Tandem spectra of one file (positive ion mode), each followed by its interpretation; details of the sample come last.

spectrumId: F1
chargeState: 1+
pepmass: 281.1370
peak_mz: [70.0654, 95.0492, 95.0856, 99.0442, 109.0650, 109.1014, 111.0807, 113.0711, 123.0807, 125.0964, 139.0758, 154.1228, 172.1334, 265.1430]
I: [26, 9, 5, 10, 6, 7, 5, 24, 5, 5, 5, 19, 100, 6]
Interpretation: Small ions: 172.1334 C9H18NO2+, 123.0807 C8H11O+, 113.0711 C5H9N2O+, 111.0807 C7H11O+, 109.1014 C8H13+, 109.0650 C7H9O+, 99.0442 C5H7O2+, 95.0492 C6H7O+, 70.0654 C4H8N+. RT = 161 s

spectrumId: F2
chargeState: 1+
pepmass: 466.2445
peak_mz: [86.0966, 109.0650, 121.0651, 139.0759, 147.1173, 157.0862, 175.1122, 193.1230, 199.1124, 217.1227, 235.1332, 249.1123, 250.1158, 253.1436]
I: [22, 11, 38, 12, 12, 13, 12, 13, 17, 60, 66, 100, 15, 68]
assignment: [null, "C7H9O+", "C8H9O+", "C8H11O2+", "C11H15+", "C8H13O3+", "C12H15O+", "C12H17O2+", "C14H15O+", "C14H17O2+", "C14H19O3+", "C14H17O4+", null, "C14H21O4+"]
Interpretation: Tentative composition C24H36NO8+. RT = 172 s

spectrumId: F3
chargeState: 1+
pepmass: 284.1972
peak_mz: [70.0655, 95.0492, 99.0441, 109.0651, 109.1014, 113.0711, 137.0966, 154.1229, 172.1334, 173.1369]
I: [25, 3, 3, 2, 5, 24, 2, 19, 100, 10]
assignment: ["C4H8N+", null, null, null, "C8H13+", "C5H9N2O+", null, "C9H16NO+", "C9H18NO2+", null]
Interpretation: Tentative composition C14H26N3O3+. RT = 160 s

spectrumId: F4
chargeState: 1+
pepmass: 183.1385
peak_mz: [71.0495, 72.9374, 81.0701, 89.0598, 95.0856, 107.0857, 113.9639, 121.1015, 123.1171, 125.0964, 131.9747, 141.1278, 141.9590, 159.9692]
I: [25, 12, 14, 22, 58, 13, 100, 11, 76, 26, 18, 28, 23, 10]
assignment: ["C4H7O+", null, "C6H9+", null, "C7H11+", "C8H11+", null, "C9H13+", "C9H15+", "C8H13O+", null, "C9H17O+", null, null]
Interpretation: Likely formula C11H18O2 ([M+H]+, ion C11H19O2+). RT = 171 s

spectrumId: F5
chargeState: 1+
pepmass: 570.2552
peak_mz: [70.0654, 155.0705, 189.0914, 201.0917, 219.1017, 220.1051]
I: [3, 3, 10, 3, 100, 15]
assignment: [null, null, "C12H13O2+", null, "C13H15O3+", null]
Interpretation: Tentatively 5'-Methoxyisolariciresinol 3alpha-O-beta-glucopyranoside, COc1cc2c(cc1O)C(c1cc(OC)c(O)c(OC)c1)C(COC1OC(CO)C(O)C(O)C1O)C(CO)C2 or a related isomer (C27H36O12, [M+NH4]+). Class: Lignan glycosides. RT = 160 s.
Chance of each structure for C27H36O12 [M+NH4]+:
  5'-Methoxyisolariciresinol 3alpha-O-beta-glucopyranoside, COc1cc2c(cc1O)C(c1cc(OC)c(O)c(OC)c1)C(COC1OC(CO)C(O)C(O)C1O)C(CO)C2 (18%)
  Lyoniside, COc1cc(C2c3c(cc(OC)c(O)c3OC)CC(CO)C2COC2OCC(O)C(O)C2O)cc(OC)c1O (13%)
  other (69%)

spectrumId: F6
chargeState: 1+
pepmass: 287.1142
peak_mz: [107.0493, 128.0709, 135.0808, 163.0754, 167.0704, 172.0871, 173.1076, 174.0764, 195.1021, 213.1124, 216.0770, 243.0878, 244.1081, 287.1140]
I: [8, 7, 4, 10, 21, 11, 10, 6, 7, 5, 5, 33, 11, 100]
assignment: ["C7H7O+", "C6H10NO2+", "C9H11O+", "C10H11O2+", "C9H11O3+", "C10H10N3+", "C11H13N2+", null, null, null, "C11H10N3O2+", "C12H11N4O2+", "C13H14N3O2+", "C14H15N4O3+ precursor"]
Interpretation: [M+H]+ of C14H14N4O3; best candidate, uncertain: 10-(2-hydroxyethyl)-7,8-dimethylbenzo[g]pteridine-2,4-dione, Cc1cc2nc3c(=O)[nH]c(=O)nc-3n(CCO)c2cc1C. Class: Pteridines and derivatives. RT = 155 s.
Chance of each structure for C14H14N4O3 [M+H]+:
  10-(2-hydroxyethyl)-7,8-dimethylbenzo[g]pteridine-2,4-dione, Cc1cc2nc3c(=O)[nH]c(=O)nc-3n(CCO)c2cc1C (55%)
  Cc1cc2nc3nc(O)n(CCO)c(=O)c3nc2cc1C (in silico) (3%)
  other (42%)

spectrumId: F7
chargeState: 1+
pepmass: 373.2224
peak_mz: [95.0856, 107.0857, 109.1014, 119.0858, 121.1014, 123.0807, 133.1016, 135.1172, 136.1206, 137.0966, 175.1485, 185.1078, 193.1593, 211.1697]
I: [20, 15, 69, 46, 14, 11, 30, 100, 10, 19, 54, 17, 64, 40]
assignment: ["C7H11+", "C8H11+", "C8H13+", "C9H11+", "C9H13+", "C8H11O+", "C10H13+", "C10H15+", null, "C9H13O+", "C13H19+", null, "C13H21O+", "C13H23O2+"]
Interpretation: Likely formula C19H32O7 ([M+H]+, ion C19H33O7+). Class: Fatty Acyls. RT = 172 s.
Chance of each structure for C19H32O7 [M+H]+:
  CC1=CC(=O)CC(C)(C)C1CCC(C)OC1OC(CO)C(O)C(O)C1O (12%)
  other (88%)

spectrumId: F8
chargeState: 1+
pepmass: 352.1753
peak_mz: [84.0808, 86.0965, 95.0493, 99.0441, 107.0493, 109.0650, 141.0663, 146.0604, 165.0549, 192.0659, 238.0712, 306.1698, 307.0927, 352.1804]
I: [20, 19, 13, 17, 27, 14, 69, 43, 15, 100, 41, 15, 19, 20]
assignment: ["C5H10N+", "C5H12N+", "C6H7O+", "C5H7O2+", "C7H7O+", "C7H9O+", null, "C9H8NO+", "C9H9O3+", "C10H10NO3+", "C11H12NO5+", "C17H24NO4+", null, null]
Interpretation: Likely formula C18H25NO6 ([M+H]+, ion C18H26NO6+). Class: Carboxylic acids and derivatives. RT = 163 s

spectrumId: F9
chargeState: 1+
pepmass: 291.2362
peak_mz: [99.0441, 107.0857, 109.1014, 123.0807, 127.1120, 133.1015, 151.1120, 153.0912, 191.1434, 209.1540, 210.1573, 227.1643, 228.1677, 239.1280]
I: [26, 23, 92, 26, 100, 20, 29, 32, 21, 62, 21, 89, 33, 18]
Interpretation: Tentative composition C15H32NO4+. The selected precursor is its M+1 isotope peak. RT = 169 s

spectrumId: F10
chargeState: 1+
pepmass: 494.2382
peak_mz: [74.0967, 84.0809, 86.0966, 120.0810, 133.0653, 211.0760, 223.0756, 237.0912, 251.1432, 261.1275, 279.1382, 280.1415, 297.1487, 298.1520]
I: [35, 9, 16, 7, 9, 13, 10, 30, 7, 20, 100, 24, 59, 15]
assignment: [null, null, null, null, "C9H9O+", "C14H11O2+", "C15H11O2+", "C16H13O2+", "C18H19O+", "C19H17O+", null, null, "C19H21O3+", null]
Interpretation: The ion is C25H36NO9+. RT = 167 s

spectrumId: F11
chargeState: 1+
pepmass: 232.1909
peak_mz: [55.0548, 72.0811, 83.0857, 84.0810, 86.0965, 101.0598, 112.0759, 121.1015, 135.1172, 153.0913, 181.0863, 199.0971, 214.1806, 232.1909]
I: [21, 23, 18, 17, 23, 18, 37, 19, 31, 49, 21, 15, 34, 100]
assignment: ["C4H7+", "C4H10N+", "C6H11+", "C5H10N+", "C5H12N+", "C5H9O2+", "C6H10NO+", "C9H13+", "C10H15+", null, null, null, "C12H24NO2+", "C12H26NO3+ precursor"]
Interpretation: Likely formula C12H25NO3 ([M+H]+, ion C12H26NO3+). RT = 154 s

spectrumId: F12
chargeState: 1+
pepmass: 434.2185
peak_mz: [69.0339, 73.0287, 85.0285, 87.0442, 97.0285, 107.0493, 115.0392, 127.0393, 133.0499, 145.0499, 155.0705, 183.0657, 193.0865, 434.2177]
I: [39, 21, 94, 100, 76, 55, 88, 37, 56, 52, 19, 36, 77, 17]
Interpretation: Tentative formulas, best first: C23H32NO7+ (score 0.56, explains 97%). Assuming C23H32NO7+: main product ions: 193.0865 C11H13O3+, 183.0657 C9H11O4+, 155.0705 C8H11O3+, 145.0499 C6H9O4+, 133.0499 C5H9O4+, 127.0393 C6H7O3+, 115.0392 C5H7O3+, 107.0493 C7H7O+, 97.0285 C5H5O2+, 87.0442 C4H7O2+, 85.0285 C4H5O2+, 73.0287 C3H5O2+, 69.0339 C4H5O+. RT = 155 s

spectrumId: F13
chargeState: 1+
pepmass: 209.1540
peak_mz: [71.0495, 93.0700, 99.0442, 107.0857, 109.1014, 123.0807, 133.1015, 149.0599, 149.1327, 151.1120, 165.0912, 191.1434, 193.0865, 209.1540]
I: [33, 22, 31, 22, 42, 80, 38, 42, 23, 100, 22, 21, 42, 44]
assignment: ["C4H7O+", "C7H9+", "C5H7O2+", "C8H11+", "C8H13+", "C8H11O+", "C10H13+", null, "C11H17+", "C10H15O+", "C10H13O2+", "C13H19O+", null, "C13H21O2+ precursor"]
Interpretation: Likely formula C13H20O2 ([M+H]+, ion C13H21O2+). RT = 168 s.
Chance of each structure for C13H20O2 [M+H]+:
  CC(=O)C=CC12OC1(C)CCCC2(C)C (11%)
  3,5,5-trimethyl-4-(3-oxobutyl)cyclohex-2-en-1-one, CC(=O)CCC1C(C)=CC(=O)CC1(C)C (9%)
  other (80%)

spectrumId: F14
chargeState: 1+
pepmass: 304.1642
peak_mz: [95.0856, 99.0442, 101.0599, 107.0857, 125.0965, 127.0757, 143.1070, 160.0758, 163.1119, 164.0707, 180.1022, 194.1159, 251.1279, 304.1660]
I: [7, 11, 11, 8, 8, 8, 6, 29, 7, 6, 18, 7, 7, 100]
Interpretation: Small ions: 163.1119 C11H15O+, 143.1070 C8H15O2+, 127.0757 C7H11O2+, 125.0965 C8H13O+, 107.0857 C8H11+, 101.0599 C5H9O2+, 99.0442 C5H7O2+, 95.0856 C7H11+. RT = 161 s

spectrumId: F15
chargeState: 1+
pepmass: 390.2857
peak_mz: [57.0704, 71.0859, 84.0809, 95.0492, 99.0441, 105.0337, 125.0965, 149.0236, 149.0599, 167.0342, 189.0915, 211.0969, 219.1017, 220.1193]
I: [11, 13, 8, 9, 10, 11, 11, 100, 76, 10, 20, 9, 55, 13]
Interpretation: Small ions: 125.0965 C8H13O+, 99.0441 C5H7O2+, 95.0492 C6H7O+, 84.0809 C5H10N+, 71.0859 C5H11+, 57.0704 C4H9+. RT = 171 s

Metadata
Source: Homo sapiens
Instrument: Q Exactive
Study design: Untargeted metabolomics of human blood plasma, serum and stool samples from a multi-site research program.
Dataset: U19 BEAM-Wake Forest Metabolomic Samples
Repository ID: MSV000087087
